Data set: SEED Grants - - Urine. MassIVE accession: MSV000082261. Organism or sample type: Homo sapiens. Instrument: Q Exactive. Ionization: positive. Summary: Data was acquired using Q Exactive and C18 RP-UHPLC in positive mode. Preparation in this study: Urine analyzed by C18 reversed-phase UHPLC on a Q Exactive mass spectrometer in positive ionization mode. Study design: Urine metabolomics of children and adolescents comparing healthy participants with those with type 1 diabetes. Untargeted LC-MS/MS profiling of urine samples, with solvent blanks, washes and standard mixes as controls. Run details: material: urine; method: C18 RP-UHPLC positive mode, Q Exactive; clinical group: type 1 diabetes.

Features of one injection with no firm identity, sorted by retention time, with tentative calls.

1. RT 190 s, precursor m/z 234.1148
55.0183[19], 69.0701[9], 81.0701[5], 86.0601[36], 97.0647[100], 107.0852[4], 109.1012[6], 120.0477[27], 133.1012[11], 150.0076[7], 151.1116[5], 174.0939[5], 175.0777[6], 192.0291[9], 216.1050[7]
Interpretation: C10H20NO3S+; most likely C10H19NO3S as [M+H]+. No structure assigned. Likely class: Fatty Acyls.
Chance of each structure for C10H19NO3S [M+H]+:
0.14 CCC(O)C(C)C(=O)SCCNC(C)=O
0.12 S-(2-acetamidoethyl) (3S)-3-hydroxyhexanethioate, CCCC(O)CC(=O)SCCNC(C)=O (in silico)
0.03 CCCCC(O)C(=O)SCCNC(C)=O (in silico)
0.71 not listed

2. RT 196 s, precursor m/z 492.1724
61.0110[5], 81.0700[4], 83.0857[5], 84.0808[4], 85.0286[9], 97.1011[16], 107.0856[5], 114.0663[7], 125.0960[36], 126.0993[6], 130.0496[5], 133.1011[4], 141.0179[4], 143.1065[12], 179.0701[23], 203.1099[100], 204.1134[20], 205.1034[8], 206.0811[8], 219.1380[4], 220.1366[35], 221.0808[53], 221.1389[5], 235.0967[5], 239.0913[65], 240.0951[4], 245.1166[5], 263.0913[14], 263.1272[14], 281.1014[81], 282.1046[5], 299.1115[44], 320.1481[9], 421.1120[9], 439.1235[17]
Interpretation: C20H30NO13+; most likely C20H26O13 as [M+NH4]+. No structure assigned.

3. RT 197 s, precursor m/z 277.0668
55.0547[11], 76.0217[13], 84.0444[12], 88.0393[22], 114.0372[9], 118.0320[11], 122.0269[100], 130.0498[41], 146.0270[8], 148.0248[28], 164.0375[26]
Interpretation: Losses from the precursor: C5H7NO3 to 148.0248. Best ion formula, uncertain: C10H17N2O3S2+.

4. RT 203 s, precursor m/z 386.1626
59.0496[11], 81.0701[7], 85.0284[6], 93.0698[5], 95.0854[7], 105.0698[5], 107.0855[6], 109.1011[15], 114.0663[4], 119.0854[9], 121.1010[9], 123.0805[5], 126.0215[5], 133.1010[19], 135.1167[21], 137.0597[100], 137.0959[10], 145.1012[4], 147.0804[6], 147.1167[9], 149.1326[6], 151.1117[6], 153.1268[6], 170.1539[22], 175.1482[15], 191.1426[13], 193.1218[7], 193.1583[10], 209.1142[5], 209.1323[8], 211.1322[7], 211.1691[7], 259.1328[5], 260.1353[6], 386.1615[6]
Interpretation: Best ion formula, uncertain: C18H28NO6S+. This ion alone may not settle the call.

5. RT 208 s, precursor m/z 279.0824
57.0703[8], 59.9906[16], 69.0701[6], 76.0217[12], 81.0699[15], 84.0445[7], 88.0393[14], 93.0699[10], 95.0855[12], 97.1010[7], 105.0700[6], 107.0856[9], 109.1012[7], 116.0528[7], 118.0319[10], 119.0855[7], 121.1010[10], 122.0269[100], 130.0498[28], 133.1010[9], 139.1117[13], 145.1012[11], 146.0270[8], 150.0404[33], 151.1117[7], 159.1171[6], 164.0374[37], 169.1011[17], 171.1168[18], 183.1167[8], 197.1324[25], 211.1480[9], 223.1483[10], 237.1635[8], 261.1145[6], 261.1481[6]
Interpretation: Losses from the precursor: C5H7NO3 to 150.0404. Small ions: 139.1117 C9H15O+, 130.0498 C5H8NO3+, 95.0855 C7H11+, 88.0393 C3H6NO2+, 81.0699 C6H9+. Formula candidates: C10H19N2O3S2+ (77% of fragment height).

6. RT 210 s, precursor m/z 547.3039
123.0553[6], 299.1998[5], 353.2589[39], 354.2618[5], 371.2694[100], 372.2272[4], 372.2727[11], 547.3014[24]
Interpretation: Best ion formula, uncertain: C29H43N2O8+.

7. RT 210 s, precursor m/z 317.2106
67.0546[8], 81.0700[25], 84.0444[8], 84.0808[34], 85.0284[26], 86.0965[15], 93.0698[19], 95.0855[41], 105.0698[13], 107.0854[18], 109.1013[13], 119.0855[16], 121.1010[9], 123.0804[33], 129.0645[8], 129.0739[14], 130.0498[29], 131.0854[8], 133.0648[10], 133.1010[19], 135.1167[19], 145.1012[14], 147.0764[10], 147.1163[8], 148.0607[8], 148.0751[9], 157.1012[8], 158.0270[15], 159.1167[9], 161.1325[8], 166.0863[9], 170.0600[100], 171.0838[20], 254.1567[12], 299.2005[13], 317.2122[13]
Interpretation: Losses from the precursor: H2O to 299.2005. Small ions: 123.0804 C8H11O+, 95.0855 C7H11+, 85.0284 C4H5O2+, 84.0808 C5H10N+, 81.0700 C6H9+. Possible markers: 84.0808 (lysine or pipecolate immonium).

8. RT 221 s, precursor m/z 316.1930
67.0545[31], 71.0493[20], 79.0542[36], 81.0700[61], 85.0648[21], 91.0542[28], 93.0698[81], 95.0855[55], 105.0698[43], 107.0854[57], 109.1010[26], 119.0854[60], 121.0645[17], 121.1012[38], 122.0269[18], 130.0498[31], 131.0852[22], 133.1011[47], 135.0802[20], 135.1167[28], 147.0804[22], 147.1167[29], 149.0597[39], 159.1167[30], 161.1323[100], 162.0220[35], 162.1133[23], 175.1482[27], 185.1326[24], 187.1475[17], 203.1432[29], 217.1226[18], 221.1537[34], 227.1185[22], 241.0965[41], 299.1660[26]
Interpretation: Losses from the precursor: NH3 to 299.1660. Best ion formula, uncertain: C16H30NO3S+.

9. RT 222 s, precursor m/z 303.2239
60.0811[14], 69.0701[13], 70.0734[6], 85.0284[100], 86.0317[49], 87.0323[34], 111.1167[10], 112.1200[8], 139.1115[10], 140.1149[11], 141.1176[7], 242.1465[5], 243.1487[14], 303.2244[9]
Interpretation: Small ions: 85.0284 C4H5O2+, 69.0701 C5H9+, 60.0811 C3H10N+. Possible markers: 85.0284 (the acylcarnitine marker).

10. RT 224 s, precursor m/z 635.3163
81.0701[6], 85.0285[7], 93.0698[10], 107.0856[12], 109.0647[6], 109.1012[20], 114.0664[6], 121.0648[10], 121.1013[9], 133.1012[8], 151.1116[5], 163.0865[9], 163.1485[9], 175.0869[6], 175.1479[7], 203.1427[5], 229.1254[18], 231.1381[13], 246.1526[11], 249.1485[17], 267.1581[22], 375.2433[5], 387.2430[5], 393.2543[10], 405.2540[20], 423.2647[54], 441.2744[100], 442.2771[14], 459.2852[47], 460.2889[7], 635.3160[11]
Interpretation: Losses from the precursor: C6H8O6 to 459.2852. Small ions: 121.1013 C9H13+, 121.0648 C8H9O+, 109.1012 C8H13+, 107.0856 C8H11+, 93.0698 C7H9+.

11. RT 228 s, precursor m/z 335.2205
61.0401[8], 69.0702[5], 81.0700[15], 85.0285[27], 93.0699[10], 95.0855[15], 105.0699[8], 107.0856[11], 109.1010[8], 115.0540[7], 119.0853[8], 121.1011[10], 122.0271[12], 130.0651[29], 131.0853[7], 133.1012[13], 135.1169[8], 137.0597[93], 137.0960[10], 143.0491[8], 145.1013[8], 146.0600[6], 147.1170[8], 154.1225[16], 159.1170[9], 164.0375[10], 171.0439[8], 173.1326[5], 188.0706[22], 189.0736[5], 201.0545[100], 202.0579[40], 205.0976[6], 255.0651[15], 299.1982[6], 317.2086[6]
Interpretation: Best ion formula, uncertain: C20H31O4+. This scan alone may not settle the call. Much of the strong signal is not assigned to this ion.

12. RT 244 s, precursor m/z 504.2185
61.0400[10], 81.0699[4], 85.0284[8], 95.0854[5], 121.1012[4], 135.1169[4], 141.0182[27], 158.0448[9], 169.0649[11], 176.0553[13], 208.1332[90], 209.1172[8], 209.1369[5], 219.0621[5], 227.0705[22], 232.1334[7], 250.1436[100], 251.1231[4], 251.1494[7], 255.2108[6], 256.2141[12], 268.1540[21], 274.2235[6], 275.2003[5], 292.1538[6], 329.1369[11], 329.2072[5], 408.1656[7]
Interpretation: Small ions: 158.0448 C6H8NO4+, 85.0284 C4H5O2+. Formula candidates: C21H34N3O11+ (97% of fragment height).

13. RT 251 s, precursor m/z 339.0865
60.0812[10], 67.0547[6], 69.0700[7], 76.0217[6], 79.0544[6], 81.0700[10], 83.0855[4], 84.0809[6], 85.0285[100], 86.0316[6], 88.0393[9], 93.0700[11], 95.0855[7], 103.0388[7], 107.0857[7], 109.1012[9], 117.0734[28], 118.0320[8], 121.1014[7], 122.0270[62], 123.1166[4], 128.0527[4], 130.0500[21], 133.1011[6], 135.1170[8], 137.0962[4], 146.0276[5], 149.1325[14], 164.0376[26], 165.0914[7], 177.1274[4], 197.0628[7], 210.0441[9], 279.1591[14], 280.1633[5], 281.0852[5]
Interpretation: Small ions: 130.0500 C5H8NO3+, 93.0700 C7H9+, 85.0285 C4H5O2+, 81.0700 C6H9+, 60.0812 C3H10N+. Possible markers: 85.0285 (the acylcarnitine marker).

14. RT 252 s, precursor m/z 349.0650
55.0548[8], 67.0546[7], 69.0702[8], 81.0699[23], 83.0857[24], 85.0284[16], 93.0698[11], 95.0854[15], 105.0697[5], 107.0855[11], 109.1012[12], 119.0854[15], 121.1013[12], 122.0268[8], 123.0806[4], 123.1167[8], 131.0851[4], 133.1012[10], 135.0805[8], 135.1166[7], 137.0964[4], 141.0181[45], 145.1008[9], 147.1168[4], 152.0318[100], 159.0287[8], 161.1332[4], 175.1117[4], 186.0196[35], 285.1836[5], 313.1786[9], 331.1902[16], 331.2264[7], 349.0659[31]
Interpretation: Tentatively CC(=O)NC(CSC(=S)NCCc1ccccc1)C(=O)O (C14H18N2O3S2, [M+Na]+). Likely class: Carboxylic acids and derivatives. This ion alone may not settle the call.

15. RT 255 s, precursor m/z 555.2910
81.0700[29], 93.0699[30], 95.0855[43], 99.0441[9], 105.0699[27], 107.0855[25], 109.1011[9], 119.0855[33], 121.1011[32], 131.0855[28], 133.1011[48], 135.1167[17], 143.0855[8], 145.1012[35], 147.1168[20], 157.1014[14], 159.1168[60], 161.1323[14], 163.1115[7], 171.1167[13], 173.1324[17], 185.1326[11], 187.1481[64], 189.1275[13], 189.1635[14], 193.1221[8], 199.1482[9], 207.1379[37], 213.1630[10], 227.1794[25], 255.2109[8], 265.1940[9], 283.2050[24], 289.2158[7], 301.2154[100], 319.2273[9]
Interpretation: Small ions: 159.1168 C12H15+, 145.1012 C11H13+, 133.1011 C10H13+, 119.0855 C9H11+, 95.0855 C7H11+. Formula candidates: C27H43N2O10+ (100% of fragment height); C25H48O11P+ (100% of fragment height).

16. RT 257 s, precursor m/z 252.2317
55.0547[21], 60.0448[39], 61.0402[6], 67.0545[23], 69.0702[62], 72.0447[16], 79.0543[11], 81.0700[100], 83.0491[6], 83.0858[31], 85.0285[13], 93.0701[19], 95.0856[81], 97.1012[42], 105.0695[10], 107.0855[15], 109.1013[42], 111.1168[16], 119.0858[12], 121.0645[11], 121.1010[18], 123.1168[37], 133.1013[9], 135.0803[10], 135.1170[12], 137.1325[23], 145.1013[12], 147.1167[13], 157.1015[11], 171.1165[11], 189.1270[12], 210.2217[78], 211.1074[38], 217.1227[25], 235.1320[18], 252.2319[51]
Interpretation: Losses from the precursor: C2H2O to 210.2217. C16H30NO+; most likely C16H29NO as [M+H]+. No structure assigned.
